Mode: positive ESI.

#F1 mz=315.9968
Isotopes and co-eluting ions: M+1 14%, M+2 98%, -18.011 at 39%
290.0001 23
288.0020 18 C14H11BrNO+ loss of CO
269.9928 5 C14H9BrN+ loss of CH2O2
219.0686 24
209.0798 14
208.0754 64 C14H10NO+ loss of CHBrO
206.0604 15 C14H8NO+ loss of CH3BrO
191.0737 18
190.0652 23 C14H8N+ loss of CH3BrO2
182.0918 5
181.0881 50
180.0810 100 C13H10N+ loss of C2HBrO2
178.0650 14 C13H8N+ loss of C2H3BrO2
164.0628 14
163.0558 7 C13H7+ loss of C2H4BrNO2
153.0716 5
152.0632 5
151.0551 5 C12H7+ loss of C3H4BrNO2
ID: Tentative composition C15H11BrNO2+. (p = 0.85). Retention time: 372 s. Energy setting: 15.
Structure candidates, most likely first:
  Bromfenac, Nc1c(CC(=O)O)cccc1C(=O)c1ccc(Br)cc1 as [M+H-H2O]+: 0.24
  5-bromo-3-[(4-hydroxyphenyl)methylidene]-1H-indol-2-one, O=C1Nc2ccc(Br)cc2C1=Cc1ccc(O)cc1 as [M+H]+: 0.04
  other: 0.72

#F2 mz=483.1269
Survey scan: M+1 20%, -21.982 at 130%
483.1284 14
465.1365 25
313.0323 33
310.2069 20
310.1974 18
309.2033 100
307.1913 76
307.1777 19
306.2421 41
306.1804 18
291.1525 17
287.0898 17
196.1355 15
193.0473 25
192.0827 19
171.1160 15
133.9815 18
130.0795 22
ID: No confident match or formula. Retention time: 381 s. Energy setting: 15.

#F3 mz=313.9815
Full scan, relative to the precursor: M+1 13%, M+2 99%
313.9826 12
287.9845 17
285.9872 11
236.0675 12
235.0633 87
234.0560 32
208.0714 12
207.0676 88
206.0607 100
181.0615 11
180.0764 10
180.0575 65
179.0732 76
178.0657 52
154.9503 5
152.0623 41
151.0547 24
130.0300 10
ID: Candidate ion formulas, none certain: C15H9BrNO2+ (81% of fragment height). The first would be C15H8BrNO2 as [M+H]+. If C15H9BrNO2+: fragment formulas: 285.9872 C14H9BrNO+, 234.0560 C15H8NO2+, 206.0607 C14H8NO+, 178.0657 C13H8N+, 154.9503 C6H4Br+, 151.0547 C12H7+. Neutral losses: CO to 285.9872. Retention time: 399 s. Energy setting: 15.

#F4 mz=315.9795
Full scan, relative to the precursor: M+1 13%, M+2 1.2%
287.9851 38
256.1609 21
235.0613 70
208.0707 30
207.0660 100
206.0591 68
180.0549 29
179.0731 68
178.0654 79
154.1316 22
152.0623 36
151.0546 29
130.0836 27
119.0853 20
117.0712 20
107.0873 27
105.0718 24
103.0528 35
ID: Neutral losses: CO to 287.9851. Retention time: 401 s. Energy setting: 15.

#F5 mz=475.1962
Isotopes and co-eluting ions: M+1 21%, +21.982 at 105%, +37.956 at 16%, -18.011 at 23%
329.0654 11 C12H18NaO7S+ loss of C8H18O2
265.1033 6 C12H18NaO5+
250.1128 13
249.1100 100 C12H18NaO4+
221.1153 10 C11H18NaO3+
220.9730 5 C4H6NaO7S+
167.1046 4 C8H16NaO2+
109.1018 9 C8H13+
ID: Tentative composition C20H36NaO9S+. (p = 0.76). Retention time: 404 s. Energy setting: 15.

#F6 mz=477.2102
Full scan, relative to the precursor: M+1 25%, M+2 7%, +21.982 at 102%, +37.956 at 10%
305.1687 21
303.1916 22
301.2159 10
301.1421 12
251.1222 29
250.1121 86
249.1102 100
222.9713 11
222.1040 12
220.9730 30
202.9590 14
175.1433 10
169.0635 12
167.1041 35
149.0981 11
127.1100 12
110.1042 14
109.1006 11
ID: Unknown. Retention time: 405 s. Energy setting: 15.

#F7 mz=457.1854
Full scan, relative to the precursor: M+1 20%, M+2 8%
284.1916 12
283.1877 100 C14H28NaO4+ loss of C6H6O4S
249.1099 7 C12H18NaO4+
ID: Tentative composition C20H34NaO8S+. This ion alone may not settle the call. (p = 0.73). Retention time: 407 s. Energy setting: 15.

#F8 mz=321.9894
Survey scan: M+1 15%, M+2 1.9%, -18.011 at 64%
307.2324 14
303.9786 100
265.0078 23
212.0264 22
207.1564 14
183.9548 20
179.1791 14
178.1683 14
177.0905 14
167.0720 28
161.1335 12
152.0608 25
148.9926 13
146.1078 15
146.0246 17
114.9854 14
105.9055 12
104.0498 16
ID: Neutral losses: H2O to 303.9786. Small ions: 104.0498 C7H6N+. Retention time: 431 s. Energy setting: 15.

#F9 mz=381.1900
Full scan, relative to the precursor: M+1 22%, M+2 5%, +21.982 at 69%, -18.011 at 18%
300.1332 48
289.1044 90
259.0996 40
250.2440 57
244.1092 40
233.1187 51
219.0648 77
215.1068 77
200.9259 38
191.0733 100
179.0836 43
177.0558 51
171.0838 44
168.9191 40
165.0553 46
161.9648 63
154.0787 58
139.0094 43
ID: Tentative composition C20H29O7+. Some main peaks are unassigned, so the spectrum may be mixed. Retention time: 452 s. Energy setting: 15.

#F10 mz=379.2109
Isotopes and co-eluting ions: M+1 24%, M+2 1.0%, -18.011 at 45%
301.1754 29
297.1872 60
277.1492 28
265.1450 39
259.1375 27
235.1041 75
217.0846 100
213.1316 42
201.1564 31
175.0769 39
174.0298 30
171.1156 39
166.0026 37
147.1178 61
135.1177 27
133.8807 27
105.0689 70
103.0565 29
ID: Small ions: 147.1178 C11H15+, 135.1177 C10H15+. Retention time: 458 s. Energy setting: 15.

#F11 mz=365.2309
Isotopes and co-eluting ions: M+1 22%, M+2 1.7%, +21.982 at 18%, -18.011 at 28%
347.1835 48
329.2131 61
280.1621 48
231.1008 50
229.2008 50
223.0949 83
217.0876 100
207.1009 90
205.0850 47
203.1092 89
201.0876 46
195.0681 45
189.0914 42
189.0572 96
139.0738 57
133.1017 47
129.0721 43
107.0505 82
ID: Tentative composition C21H33O5+. Some main peaks are unassigned, so the spectrum may be mixed. Retention time: 459 s. Energy setting: 15.

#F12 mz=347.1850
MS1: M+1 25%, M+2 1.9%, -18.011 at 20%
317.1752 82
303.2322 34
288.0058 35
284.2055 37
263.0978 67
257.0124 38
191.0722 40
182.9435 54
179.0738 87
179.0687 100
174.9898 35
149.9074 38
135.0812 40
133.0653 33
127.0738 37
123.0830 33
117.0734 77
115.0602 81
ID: Tentative composition C20H27O5+. Some main peaks are unassigned, so the spectrum may be mixed. Retention time: 462 s. Energy setting: 15.

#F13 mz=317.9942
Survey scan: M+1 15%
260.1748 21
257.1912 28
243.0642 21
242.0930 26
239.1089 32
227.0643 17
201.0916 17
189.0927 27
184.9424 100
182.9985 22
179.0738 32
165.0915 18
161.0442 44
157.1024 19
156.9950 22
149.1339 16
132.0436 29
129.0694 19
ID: Unknown. Retention time: 465 s. Energy setting: 15.

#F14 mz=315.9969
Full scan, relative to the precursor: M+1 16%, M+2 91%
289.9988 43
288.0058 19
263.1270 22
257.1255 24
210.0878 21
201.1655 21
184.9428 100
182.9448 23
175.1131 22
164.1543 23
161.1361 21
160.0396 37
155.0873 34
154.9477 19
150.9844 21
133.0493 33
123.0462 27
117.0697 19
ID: No annotation. Retention time: 466 s. Energy setting: 15.

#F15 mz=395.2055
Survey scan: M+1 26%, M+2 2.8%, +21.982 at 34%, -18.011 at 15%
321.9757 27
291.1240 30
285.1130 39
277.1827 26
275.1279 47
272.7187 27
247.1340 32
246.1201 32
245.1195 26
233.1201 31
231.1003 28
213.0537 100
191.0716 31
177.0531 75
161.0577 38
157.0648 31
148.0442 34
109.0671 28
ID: Unknown. Retention time: 470 s. Energy setting: 15.

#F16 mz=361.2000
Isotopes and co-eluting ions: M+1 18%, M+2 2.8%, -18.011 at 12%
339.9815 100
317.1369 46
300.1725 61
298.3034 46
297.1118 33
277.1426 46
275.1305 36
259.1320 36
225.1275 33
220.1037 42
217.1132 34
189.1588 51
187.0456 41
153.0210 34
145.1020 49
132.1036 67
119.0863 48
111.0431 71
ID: Tentative composition C21H29O5+. Some main peaks are unassigned, so the spectrum may be mixed. Retention time: 479 s. Energy setting: 15.

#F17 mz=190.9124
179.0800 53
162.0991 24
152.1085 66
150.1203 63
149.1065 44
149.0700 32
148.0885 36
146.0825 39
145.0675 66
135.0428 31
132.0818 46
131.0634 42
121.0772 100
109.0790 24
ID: No confident match or formula. The spectrum may be mixed. Retention time: 757 s. Energy setting: 15.

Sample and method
Mass spectrometer: Waters SYNAPT G2-S
